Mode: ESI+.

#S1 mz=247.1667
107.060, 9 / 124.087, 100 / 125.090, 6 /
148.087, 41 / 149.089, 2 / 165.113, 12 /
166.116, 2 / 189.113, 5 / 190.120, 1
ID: Tentative composition C12H19N6+. Elutes at 14.2 min.
Peaks:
m/z 107.060 C6H7N2+
m/z 124.087 C6H10N3+
m/z 148.087 C8H10N3+ loss of C4H9N3
m/z 165.113 C8H13N4+ loss of C4H6N2
m/z 189.113 C10H13N4+ loss of C2H6N2

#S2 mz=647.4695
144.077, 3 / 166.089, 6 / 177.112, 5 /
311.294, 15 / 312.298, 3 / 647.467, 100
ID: Likely formula C33H68O10 ([M+Na]+, ion C33H68NaO10+). A better scan would help confirm this. Elutes at 9.9 min.
Possible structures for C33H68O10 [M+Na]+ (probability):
CCCCCCCCCCCCCCCOCCOCCOCCOCCOCCOCCOCCOCCOCCO: 0.17
CCCCCCCCCCCCOCC(C)OCC(C)OCC(C)OCCOCCOCCOCCOCCOCCO: 0.07
CCCCCCCCCCCCCOCCOCCOCCOCCOCCOCCOCCOCCOCCOCC: 0.06
not listed: 0.70
Peaks:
m/z 177.112 C8H17O4+
m/z 311.294 C20H39O2+
m/z 647.467 precursor

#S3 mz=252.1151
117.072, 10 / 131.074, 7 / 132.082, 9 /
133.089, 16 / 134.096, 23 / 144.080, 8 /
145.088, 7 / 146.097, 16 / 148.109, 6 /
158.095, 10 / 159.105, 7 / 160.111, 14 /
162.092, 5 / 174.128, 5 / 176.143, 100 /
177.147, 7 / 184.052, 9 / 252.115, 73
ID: Tentative formulas, best first: C14H19ClNO+ (86% of fragment height). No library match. Elutes at 14.2 min.

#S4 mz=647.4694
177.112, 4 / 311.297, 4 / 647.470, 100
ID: Likely formula C33H68O10 ([M+Na]+, ion C33H68NaO10+). A better scan would help confirm this. Elutes at 10.0 min.
Possible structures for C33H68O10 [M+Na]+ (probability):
CCCCCCCCCCCCCCCOCCOCCOCCOCCOCCOCCOCCOCCOCCO: 0.17
CCCCCCCCCCCCOCC(C)OCC(C)OCC(C)OCCOCCOCCOCCOCCOCCO: 0.07
CCCCCCCCCCCCCOCCOCCOCCOCCOCCOCCOCCOCCOCCOCC: 0.06
not listed: 0.70
Peaks:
m/z 177.112 C8H17O4+
m/z 311.297 C20H39O2+
m/z 647.470 precursor

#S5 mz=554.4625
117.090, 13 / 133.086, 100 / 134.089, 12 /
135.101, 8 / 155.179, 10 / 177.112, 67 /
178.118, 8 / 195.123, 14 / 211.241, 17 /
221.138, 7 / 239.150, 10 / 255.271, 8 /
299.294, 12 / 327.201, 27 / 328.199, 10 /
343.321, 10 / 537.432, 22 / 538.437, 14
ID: [M+NH4]+ of C29H60O8; a weak lead is CCCCCCCCCCCCCCCOCCOCCOCCOCCOCCOCCOCCO or something close to it. Class: Organooxygen compounds. Elutes at 10.0 min.
Possible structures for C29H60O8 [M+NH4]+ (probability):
CCCCCCCCCCCCCCCOCCOCCOCCOCCOCCOCCOCCO: 0.55
not listed: 0.45
Peaks:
m/z 117.090 C6H13O2+
m/z 135.101 C6H15O3+
m/z 155.179 C11H23+
m/z 195.123 C8H19O5+
m/z 211.241 C15H31+
m/z 239.150 C10H23O6+
m/z 255.271 C17H35O+
m/z 299.294 C19H39O2+
m/z 327.201 C14H31O8+
m/z 328.199 C13H30NO8+
m/z 537.432 C29H61O8+ loss of NH3
m/z 538.437 C28H60NO8+ loss of CH4

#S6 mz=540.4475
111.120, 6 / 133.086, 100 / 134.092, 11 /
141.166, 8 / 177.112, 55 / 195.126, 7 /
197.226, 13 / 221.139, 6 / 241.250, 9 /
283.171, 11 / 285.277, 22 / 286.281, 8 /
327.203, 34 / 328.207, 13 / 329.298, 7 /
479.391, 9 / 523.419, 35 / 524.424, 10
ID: Likely formula C28H58O8 ([M+NH4]+, ion C28H62NO8+). Class: Organooxygen compounds. A better scan would help confirm this. Elutes at 9.6 min.
Possible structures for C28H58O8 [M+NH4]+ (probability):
CCCCCCCCCCCCCCOCCOCCOCCOCCOCCOCCOCCO: 0.36
not listed: 0.64
Peaks:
m/z 197.226 C14H29+
m/z 241.250 C16H33O+
m/z 285.277 C18H37O2+
m/z 327.203 C14H31O8+
m/z 479.391 C26H55O7+ loss of C2H7NO
m/z 523.419 C28H59O8+ loss of NH3

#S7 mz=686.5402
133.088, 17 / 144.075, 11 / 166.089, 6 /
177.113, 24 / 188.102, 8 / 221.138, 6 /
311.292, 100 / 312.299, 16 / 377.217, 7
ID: [M+NH4]+ of C35H72O11; a weak lead is CCCCCCCCCCCCCCCOCCOCCOCCOCCOCCOCCOCCOCCOCCOCCO or something close to it. Elutes at 9.9 min.
Possible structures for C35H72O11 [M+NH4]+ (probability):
CCCCCCCCCCCCCCCOCCOCCOCCOCCOCCOCCOCCOCCOCCOCCO: 0.53
not listed: 0.47
Peaks:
m/z 133.088 C6H13O3+
m/z 177.113 C8H17O4+
m/z 221.138 C10H21O5+
m/z 311.292 C20H39O2+
m/z 377.217 C18H33O8+

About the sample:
Species named by the depositors: Homo sapiens
Mass spectrometer: maXis
Preparation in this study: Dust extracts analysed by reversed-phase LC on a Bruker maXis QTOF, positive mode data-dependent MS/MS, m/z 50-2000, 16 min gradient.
Health: no asthma
Material: child mattress dust
Title: Mattress Dust
Repository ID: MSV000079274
